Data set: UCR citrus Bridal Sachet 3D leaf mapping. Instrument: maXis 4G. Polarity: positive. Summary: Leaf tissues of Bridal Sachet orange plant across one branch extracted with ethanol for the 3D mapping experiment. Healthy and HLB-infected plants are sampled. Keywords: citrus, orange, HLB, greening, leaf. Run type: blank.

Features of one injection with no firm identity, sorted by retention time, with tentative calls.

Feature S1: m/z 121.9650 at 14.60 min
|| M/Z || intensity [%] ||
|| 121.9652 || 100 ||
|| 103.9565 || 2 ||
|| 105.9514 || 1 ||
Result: Likely inorganic or metal-containing ion. A better scan would help confirm this.

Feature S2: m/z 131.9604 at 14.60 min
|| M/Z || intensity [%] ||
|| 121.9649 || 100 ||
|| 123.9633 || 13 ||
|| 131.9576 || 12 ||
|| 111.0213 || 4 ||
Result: Likely inorganic or metal-containing ion. A better scan would help confirm this.

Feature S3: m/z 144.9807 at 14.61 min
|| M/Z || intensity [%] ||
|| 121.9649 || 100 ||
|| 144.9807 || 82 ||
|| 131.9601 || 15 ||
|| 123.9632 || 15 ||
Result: Likely inorganic or metal-containing ion. A better scan would help confirm this.

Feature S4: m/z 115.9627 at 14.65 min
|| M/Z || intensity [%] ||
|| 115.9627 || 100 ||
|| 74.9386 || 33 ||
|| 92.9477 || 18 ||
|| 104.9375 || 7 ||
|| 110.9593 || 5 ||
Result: Likely inorganic or metal-containing ion. A better scan would help confirm this.

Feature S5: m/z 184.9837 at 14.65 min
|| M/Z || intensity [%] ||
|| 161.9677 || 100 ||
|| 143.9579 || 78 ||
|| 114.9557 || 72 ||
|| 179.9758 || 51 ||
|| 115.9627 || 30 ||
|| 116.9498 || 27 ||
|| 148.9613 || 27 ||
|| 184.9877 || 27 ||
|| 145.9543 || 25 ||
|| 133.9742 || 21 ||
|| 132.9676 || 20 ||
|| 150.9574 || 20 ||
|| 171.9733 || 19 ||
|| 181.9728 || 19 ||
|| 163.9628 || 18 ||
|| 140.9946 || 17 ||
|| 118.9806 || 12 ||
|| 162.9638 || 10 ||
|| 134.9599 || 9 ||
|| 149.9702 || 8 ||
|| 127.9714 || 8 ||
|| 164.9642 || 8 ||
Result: Likely inorganic or metal-containing ion.

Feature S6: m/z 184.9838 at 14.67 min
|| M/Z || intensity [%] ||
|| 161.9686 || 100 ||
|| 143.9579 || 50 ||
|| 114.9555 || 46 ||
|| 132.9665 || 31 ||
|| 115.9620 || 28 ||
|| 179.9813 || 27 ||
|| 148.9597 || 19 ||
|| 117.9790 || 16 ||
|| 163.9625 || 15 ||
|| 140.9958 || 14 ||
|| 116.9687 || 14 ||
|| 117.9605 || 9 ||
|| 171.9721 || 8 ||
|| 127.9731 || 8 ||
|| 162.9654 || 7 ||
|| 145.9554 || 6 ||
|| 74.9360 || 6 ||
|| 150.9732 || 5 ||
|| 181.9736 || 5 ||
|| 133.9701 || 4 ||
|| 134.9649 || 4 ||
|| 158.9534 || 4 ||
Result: Likely inorganic or metal-containing ion.

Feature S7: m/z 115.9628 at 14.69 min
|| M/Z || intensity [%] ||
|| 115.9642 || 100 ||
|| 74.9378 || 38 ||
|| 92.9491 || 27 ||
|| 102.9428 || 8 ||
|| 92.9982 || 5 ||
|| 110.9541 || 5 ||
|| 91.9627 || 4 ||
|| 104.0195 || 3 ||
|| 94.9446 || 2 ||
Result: Likely inorganic or metal-containing ion. A better scan would help confirm this.

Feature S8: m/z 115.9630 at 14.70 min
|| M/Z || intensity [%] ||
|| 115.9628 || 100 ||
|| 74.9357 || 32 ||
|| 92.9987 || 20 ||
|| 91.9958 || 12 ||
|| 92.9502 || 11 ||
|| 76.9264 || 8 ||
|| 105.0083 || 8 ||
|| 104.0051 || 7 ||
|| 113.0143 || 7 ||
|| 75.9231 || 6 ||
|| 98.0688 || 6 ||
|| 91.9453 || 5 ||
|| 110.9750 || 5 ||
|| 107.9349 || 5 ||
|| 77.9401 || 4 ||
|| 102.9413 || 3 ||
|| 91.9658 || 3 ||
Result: Likely inorganic or metal-containing ion. A better scan would help confirm this.
